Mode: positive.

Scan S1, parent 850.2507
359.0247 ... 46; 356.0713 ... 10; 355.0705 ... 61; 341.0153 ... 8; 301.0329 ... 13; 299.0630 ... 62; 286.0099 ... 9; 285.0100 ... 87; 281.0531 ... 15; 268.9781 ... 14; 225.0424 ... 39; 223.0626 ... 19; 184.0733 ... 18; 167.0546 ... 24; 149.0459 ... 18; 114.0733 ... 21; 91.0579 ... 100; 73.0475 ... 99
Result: Small ions: 149.0459 C6H5N4O+. No confident formula. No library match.

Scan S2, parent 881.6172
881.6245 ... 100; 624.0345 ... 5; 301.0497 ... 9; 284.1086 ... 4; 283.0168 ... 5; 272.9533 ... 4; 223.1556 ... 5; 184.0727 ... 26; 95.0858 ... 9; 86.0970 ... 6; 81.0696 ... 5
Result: Small ions: 95.0858 C7H11+, 86.0970 C5H12N+, 81.0696 C6H9+. No confident formula. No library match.

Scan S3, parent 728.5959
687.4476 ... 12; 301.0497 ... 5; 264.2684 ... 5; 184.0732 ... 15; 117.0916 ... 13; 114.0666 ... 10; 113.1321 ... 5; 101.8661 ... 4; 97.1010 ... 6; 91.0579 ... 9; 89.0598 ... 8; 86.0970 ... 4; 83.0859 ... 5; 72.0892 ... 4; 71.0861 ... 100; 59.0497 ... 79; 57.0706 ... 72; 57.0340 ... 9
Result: Formula candidates: C42H83NO6P+ 0.61. Assuming C42H83NO6P+: fragment formulas: 264.2684 C18H34N+, 184.0732 C5H15NO4P+, 117.0916 C6H13O2+, 113.1321 C8H17+, 97.1010 C7H13+, 86.0970 C5H12N+, 83.0859 C6H11+, 71.0861 C5H11+, 59.0497 C3H7O+, 57.0706 C4H9+, 57.0340 C3H5O+. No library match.

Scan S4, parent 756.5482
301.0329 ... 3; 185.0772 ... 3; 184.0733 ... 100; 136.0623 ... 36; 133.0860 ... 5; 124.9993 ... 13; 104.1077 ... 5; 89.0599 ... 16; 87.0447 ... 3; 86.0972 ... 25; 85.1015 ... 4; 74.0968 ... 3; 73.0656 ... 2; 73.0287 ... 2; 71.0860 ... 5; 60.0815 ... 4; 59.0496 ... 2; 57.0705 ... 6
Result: Small ions: 104.1077 C5H14NO+, 89.0599 C4H9O2+, 86.0972 C5H12N+, 71.0860 C5H11+, 57.0705 C4H9+. Commonly read as 89.0599 (polyethylene glycol unit), though other structures fit. No confident formula. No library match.

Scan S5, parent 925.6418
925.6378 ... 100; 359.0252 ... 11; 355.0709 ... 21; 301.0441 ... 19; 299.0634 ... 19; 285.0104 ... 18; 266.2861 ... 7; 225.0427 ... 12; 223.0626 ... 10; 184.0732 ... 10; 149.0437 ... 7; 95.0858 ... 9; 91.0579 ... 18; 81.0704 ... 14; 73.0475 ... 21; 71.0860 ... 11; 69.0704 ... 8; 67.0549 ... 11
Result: Reads as siloxane background ion. Estimated probability 0.95.

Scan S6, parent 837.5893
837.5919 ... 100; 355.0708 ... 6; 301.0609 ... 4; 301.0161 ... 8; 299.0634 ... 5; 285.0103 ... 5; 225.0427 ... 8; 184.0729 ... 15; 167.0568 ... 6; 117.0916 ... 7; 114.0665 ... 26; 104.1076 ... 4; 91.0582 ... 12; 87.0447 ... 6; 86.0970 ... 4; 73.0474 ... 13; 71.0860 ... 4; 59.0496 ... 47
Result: Small ions: 117.0916 C6H13O2+, 104.1076 C5H14NO+, 87.0447 C4H7O2+, 86.0970 C5H12N+, 71.0860 C5H11+, 59.0496 C3H7O+. No confident formula. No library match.

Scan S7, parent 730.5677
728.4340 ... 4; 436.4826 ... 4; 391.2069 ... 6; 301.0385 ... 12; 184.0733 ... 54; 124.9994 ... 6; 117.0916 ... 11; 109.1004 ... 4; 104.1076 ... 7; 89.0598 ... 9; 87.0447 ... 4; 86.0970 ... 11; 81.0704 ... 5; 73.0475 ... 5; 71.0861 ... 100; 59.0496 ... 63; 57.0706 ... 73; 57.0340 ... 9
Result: Small ions: 117.0916 C6H13O2+, 104.1076 C5H14NO+, 89.0598 C4H9O2+, 86.0970 C5H12N+, 71.0861 C5H11+, 59.0496 C3H7O+, 57.0706 C4H9+, 57.0340 C3H5O+. No confident formula. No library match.

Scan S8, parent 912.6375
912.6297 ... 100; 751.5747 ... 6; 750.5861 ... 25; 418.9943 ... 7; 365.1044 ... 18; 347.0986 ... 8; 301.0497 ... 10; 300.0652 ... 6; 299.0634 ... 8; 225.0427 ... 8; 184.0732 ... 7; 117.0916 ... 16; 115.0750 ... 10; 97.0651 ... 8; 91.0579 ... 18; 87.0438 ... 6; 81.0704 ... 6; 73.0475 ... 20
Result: Mass differences fit C6H10O5 to 750.5861. Small ions: 117.0916 C6H13O2+, 97.0651 C6H9O+, 87.0438 C4H7O2+, 81.0704 C6H9+. No confident formula. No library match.

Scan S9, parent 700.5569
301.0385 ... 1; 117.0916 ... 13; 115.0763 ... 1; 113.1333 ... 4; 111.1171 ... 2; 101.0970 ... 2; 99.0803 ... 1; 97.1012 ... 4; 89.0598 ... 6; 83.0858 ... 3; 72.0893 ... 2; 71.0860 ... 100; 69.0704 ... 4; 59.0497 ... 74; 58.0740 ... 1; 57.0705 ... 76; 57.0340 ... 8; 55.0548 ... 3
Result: Likely formula C36H74O11 ([M+NH4]+, ion C36H78NO11+). Estimated probability 0.73.
Peak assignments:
  117.0916: C6H13O2+
  113.1333: C8H17+
  97.1012: C7H13+
  89.0598: C4H9O2+
  71.0860: C5H11+
  69.0704: C5H9+
  59.0497: C3H7O+
  57.0705: C4H9+
  57.0340: C3H5O+

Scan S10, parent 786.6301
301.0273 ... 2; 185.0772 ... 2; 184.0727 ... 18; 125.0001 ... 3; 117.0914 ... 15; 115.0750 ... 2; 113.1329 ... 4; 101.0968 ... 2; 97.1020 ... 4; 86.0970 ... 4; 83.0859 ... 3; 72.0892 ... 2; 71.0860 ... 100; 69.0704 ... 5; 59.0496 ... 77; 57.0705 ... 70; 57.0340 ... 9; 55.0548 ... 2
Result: Likely formula C41H84O12 ([M+NH4]+, ion C41H88NO12+). Estimated probability 0.80.
Ranked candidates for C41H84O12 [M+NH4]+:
  CCCCCCCCOCC(C)OCC(C)OCC(C)OCC(C)OCC(C)OCC(C)OCC(C)OCC(C)OCC(C)OCC(C)OCC(C)O (in silico): 15%
  none of these: 85%
Peak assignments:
  184.0727: C9H12O4+•
  117.0914: C6H13O2+
  113.1329: C8H17+
  71.0860: C5H11+
  69.0704: C5H9+
  59.0496: C3H7O+
  57.0705: C4H9+
  57.0340: C3H5O+

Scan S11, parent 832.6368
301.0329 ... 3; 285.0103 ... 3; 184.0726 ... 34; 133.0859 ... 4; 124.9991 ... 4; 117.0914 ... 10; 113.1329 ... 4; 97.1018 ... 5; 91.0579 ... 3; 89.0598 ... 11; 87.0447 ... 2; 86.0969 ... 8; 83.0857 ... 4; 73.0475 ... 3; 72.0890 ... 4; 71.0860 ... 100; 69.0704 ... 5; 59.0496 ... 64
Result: Small ions: 117.0914 C6H13O2+, 89.0598 C4H9O2+, 86.0969 C5H12N+, 71.0860 C5H11+, 69.0704 C5H9+, 59.0496 C3H7O+. No confident formula. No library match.

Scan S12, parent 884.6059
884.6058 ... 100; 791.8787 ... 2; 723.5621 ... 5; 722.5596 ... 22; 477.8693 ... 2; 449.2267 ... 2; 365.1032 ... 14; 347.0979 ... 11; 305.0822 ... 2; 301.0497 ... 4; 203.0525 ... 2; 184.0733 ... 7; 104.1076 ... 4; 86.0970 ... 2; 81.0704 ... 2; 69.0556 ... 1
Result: Small ions: 104.1076 C5H14NO+, 86.0970 C5H12N+, 81.0704 C6H9+. Commonly read as 104.1076 (choline), though other structures fit. No confident formula. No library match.

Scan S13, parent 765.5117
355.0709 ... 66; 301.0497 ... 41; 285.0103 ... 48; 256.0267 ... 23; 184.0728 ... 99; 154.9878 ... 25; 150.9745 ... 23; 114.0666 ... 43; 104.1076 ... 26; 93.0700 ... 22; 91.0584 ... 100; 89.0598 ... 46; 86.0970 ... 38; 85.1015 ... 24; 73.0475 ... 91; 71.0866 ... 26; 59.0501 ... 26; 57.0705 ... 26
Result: Small ions: 104.1076 C5H14NO+, 93.0700 C7H9+, 89.0598 C4H9O2+, 86.0970 C5H12N+, 85.1015 C6H13+, 57.0705 C4H9+. Commonly read as 104.1076 (choline), 89.0598 (polyethylene glycol unit), though other structures fit. No confident formula. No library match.

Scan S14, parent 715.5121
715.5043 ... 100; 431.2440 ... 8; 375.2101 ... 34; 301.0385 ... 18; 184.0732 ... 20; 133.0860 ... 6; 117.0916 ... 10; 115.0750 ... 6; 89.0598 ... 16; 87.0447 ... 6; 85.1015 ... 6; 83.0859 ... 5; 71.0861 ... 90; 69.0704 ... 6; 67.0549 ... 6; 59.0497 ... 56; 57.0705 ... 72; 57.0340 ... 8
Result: Formula candidates: C43H71O8+ 0.63. The first would be C43H70O8 as [M+H]+. Assuming C43H71O8+: peaks explained: 431.2440 C25H35O6+, 375.2101 C29H27+, 117.0916 C6H13O2+, 115.0750 C6H11O2+, 87.0447 C4H7O2+, 85.1015 C6H13+, 83.0859 C6H11+, 71.0861 C5H11+, 69.0704 C5H9+, 67.0549 C5H7+, 59.0497 C3H7O+, 57.0705 C4H9+, 57.0340 C3H5O+. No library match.

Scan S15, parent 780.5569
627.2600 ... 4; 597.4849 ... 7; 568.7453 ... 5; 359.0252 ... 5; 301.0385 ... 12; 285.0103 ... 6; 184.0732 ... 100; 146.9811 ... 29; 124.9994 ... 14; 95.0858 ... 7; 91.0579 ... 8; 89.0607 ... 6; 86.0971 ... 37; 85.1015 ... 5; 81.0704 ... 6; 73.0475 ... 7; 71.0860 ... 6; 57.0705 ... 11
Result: Probably PC 36:5, C44H78NO8P, as [M+H]+. Estimated probability 0.78.
Peak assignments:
  597.4849: C32H70O7P+
  184.0732: C5H15NO4P+
  124.9994: C2H6O4P+
  95.0858: C7H11+
  86.0971: C5H12N+
  85.1015: C6H13+
  81.0704: C6H9+
  71.0860: C5H11+
  57.0705: C4H9+

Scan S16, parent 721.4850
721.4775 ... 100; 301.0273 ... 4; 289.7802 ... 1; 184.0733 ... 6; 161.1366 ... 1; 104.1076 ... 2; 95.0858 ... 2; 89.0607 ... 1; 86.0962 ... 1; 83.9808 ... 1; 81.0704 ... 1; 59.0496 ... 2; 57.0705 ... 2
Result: Small ions: 104.1076 C5H14NO+, 95.0858 C7H11+, 86.0962 C5H12N+, 81.0704 C6H9+, 59.0496 C3H7O+, 57.0705 C4H9+. Commonly read as 104.1076 (choline), though other structures fit. No confident formula. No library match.

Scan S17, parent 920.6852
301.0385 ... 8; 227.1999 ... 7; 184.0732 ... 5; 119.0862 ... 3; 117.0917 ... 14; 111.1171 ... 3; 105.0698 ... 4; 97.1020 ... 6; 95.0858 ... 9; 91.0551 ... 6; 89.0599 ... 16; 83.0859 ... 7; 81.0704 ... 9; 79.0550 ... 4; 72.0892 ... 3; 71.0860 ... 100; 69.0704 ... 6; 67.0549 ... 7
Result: Small ions: 117.0917 C6H13O2+, 97.1020 C7H13+, 95.0858 C7H11+, 91.0551 C7H7+, 89.0599 C4H9O2+, 83.0859 C6H11+, 81.0704 C6H9+, 71.0860 C5H11+, 69.0704 C5H9+, 67.0549 C5H7+. Commonly read as 89.0599 (polyethylene glycol unit), though other structures fit. No confident formula. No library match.

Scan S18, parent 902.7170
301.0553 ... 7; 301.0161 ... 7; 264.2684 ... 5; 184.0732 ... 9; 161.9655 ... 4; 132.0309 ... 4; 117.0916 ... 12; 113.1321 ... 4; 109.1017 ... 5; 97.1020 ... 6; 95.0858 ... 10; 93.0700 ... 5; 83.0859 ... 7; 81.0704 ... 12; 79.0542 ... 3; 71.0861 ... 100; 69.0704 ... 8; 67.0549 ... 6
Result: Small ions: 117.0916 C6H13O2+, 97.1020 C7H13+, 95.0858 C7H11+, 93.0700 C7H9+, 83.0859 C6H11+, 81.0704 C6H9+, 71.0861 C5H11+, 69.0704 C5H9+, 67.0549 C5H7+. No confident formula. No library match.

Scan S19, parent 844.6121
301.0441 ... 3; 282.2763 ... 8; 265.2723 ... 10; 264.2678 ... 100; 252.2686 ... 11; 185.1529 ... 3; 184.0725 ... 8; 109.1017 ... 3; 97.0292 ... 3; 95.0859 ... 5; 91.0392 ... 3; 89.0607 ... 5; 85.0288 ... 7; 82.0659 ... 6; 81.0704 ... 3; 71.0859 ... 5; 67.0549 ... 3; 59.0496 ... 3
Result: A weak lead: Hex2Cer 34:1;O2, C46H87NO13, [M+H-H2O]+. Estimated probability 0.53.
Peak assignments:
  264.2678: C18H34N+
  252.2686: C17H34N+
  95.0859: C7H11+
  85.0288: C4H5O2+
  82.0659: C5H8N+
  71.0859: C5H11+

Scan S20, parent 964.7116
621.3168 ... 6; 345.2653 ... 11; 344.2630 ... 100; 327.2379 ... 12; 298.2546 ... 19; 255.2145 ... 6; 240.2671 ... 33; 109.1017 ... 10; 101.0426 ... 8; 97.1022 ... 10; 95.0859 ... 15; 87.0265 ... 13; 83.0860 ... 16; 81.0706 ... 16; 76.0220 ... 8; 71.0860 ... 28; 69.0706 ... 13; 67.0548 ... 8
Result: Small ions: 109.1017 C8H13+, 95.0859 C7H11+, 83.0860 C6H11+, 81.0706 C6H9+, 71.0860 C5H11+, 69.0706 C5H9+, 67.0548 C5H7+. No confident formula. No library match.

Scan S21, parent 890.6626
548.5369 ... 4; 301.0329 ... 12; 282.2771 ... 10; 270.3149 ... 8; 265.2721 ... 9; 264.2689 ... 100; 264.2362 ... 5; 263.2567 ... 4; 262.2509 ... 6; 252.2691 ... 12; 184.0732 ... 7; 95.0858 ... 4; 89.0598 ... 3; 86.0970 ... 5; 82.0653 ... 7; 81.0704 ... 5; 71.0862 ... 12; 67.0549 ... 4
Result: Small ions: 82.0653 C5H8N+, 71.0862 C5H11+. No confident formula. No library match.

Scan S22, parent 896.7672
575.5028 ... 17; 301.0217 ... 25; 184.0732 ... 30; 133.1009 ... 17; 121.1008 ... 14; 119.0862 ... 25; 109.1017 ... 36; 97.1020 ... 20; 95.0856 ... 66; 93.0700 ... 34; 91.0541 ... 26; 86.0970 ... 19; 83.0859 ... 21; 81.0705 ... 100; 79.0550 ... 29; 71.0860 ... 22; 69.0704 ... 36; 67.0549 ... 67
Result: Small ions: 133.1009 C10H13+, 121.1008 C9H13+, 119.0862 C9H11+, 109.1017 C8H13+, 97.1020 C7H13+, 95.0856 C7H11+, 93.0700 C7H9+, 91.0541 C7H7+, 86.0970 C5H12N+, 83.0859 C6H11+, 81.0705 C6H9+, 79.0550 C6H7+, 71.0860 C5H11+, 69.0704 C5H9+, 67.0549 C5H7+. Commonly read as 91.0541 (benzyl or tropylium), though other structures fit. No confident formula. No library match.

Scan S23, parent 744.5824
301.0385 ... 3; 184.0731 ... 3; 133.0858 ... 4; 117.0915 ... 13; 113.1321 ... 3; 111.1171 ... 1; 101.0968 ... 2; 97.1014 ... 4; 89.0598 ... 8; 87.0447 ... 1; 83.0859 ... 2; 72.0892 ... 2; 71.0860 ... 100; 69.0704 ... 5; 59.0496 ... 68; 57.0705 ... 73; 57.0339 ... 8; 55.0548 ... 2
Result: Ion formula probably C38H82NO12+. Estimated probability 0.70.
Peak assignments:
  133.0858: C6H13O3+
  117.0915: C6H13O2+
  97.1014: C7H13+
  89.0598: C4H9O2+
  71.0860: C5H11+
  69.0704: C5H9+
  59.0496: C3H7O+
  57.0705: C4H9+
  57.0339: C3H5O+

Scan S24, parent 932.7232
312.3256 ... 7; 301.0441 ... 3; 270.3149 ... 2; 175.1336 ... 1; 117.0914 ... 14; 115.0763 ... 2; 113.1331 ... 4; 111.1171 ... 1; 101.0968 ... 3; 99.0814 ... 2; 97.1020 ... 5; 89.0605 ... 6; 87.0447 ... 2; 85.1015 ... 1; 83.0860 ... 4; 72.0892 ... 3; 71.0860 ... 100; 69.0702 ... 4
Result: Small ions: 117.0914 C6H13O2+, 89.0605 C4H9O2+, 71.0860 C5H11+. No confident formula. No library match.

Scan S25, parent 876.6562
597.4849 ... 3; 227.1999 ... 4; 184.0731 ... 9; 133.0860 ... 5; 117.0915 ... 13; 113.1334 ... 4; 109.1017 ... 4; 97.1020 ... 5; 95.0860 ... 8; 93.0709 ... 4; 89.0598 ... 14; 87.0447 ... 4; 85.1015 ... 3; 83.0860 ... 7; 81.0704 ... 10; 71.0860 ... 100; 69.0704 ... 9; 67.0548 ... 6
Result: Ion formula probably C44H94NO15+. Estimated probability 0.60.
Peak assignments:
  227.1999: C14H27O2+
  133.0860: C6H13O3+
  117.0915: C6H13O2+
  113.1334: C8H17+
  97.1020: C7H13+
  95.0860: C7H11+
  93.0709: C7H9+
  89.0598: C4H9O2+
  87.0447: C4H7O2+
  83.0860: C6H11+
  81.0704: C6H9+
  71.0860: C5H11+
  69.0704: C5H9+
  67.0548: C5H7+

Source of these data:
Species named by the depositors: Rattus norvegicus
Mass spectrometer: Thermo Q Exactive HF-X Orbitrap
Preparation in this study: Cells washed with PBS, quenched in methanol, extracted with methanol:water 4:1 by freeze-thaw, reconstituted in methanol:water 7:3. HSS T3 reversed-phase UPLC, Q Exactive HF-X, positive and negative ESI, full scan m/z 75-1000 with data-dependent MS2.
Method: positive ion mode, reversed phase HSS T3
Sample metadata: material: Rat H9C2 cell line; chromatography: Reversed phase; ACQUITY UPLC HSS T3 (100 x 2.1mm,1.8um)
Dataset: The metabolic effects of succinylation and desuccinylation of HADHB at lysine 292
